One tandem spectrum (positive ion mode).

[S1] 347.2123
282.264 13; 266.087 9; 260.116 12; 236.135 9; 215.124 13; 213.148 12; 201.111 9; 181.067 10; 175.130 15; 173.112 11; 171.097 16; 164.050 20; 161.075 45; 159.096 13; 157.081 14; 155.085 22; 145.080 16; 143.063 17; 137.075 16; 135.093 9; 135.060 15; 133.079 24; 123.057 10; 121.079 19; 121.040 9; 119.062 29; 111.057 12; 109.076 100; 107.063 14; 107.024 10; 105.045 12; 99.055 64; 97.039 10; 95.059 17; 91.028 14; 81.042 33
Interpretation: Best ion formula, uncertain: C23H27N2O+. Some main peaks are unassigned, so the spectrum may be mixed. tR 4.3 min.

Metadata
Species named by the depositors: Several mushrooms species
Acquired on: impact HD
Extract: methanol
Material: mushroom fruiting body tissue
Setting: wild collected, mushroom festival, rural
Project: Mount Pisgah Mushrooms 2019 Samples
Tags: Mushrooms, Mount Pisgah
